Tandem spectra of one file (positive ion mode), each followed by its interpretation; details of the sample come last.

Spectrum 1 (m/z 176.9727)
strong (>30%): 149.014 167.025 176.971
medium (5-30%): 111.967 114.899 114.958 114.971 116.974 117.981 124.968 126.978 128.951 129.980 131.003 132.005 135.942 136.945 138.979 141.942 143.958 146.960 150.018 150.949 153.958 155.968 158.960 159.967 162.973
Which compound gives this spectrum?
Likely inorganic or metal-containing ion. RT 892 s.

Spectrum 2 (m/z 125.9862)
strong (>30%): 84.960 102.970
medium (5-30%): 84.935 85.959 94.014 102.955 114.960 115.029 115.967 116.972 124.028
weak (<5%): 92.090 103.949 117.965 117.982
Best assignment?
Likely inorganic or metal-containing ion. RT 894 s.

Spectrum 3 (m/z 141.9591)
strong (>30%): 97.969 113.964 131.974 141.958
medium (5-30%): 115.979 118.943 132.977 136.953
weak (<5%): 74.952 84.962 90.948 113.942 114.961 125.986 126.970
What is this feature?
Likely inorganic or metal-containing ion. RT 888 s.

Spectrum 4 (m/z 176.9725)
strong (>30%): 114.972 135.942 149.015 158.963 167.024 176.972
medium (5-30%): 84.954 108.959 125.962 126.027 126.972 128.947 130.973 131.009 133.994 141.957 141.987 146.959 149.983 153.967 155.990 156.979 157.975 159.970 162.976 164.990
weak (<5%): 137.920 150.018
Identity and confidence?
Likely inorganic or metal-containing ion. RT 895 s.

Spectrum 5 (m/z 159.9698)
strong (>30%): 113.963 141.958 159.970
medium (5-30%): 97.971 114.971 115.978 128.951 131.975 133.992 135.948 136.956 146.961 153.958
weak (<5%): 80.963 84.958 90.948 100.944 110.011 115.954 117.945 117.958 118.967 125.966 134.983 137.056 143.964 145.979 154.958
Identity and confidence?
Likely inorganic or metal-containing ion. RT 887 s.

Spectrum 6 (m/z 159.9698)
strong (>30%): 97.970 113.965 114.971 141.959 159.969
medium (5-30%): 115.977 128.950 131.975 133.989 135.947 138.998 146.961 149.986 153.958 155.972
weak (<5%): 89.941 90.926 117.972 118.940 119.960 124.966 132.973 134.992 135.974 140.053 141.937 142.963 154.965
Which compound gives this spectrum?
Likely inorganic or metal-containing ion. RT 888 s.

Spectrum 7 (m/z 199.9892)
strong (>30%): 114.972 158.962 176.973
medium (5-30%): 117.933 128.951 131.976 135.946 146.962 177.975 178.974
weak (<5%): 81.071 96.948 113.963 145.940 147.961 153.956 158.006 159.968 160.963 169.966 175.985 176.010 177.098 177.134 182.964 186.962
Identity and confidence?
Likely inorganic or metal-containing ion. RT 893 s.

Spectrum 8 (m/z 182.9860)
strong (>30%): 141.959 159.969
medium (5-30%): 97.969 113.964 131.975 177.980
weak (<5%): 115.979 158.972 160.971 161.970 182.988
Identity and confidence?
Likely inorganic or metal-containing ion. RT 889 s.

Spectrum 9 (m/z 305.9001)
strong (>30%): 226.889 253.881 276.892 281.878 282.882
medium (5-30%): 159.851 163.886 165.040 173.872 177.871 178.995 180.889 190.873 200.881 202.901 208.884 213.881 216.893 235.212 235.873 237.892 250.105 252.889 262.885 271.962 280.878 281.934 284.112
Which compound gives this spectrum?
Likely inorganic or metal-containing ion. RT 893 s.

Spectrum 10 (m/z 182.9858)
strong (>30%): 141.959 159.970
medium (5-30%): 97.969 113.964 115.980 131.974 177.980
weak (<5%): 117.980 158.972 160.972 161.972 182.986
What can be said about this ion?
Likely inorganic or metal-containing ion. RT 888 s.

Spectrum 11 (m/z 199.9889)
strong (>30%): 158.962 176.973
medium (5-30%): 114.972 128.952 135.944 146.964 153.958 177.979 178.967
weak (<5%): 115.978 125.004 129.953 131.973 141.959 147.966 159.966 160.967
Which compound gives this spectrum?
Likely inorganic or metal-containing ion. RT 894 s.

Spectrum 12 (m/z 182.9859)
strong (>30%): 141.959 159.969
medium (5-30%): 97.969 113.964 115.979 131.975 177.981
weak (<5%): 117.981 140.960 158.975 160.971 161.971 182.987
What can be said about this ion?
Likely inorganic or metal-containing ion. RT 886 s.

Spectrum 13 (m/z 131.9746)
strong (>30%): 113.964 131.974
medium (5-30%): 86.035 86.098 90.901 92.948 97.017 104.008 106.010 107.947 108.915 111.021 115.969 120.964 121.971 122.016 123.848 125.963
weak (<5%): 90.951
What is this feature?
Likely inorganic or metal-containing ion. RT 886 s.

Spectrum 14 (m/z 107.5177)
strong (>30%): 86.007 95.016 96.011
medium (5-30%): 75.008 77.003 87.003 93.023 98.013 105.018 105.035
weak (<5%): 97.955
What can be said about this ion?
Formula: undetermined. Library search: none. RT 890 s.

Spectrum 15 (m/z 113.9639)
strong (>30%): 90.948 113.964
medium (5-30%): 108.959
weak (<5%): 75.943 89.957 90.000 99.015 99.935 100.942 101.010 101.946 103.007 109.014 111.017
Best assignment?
Likely inorganic or metal-containing ion. RT 886 s.

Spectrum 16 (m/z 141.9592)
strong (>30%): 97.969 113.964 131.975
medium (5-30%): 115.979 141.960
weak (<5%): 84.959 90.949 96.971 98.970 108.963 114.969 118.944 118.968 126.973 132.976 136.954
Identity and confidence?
Likely inorganic or metal-containing ion. RT 889 s.

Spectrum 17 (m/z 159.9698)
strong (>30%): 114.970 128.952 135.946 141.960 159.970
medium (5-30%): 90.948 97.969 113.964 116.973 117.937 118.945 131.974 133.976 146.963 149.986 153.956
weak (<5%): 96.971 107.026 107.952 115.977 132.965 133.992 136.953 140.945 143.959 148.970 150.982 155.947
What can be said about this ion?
Likely inorganic or metal-containing ion. RT 890 s.

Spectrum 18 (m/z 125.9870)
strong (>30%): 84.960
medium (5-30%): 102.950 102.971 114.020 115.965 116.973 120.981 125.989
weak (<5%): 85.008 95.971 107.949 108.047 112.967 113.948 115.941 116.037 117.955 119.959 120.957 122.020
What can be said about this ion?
Likely inorganic or metal-containing ion. RT 893 s.

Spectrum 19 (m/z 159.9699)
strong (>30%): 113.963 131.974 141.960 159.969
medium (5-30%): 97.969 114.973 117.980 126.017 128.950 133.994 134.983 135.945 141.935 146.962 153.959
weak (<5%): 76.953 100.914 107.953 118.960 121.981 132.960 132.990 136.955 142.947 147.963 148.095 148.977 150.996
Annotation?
Likely inorganic or metal-containing ion. RT 886 s.

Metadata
MS platform: maXis
Run type: pooled QC
Project: CalTech murine model autism study
Accession: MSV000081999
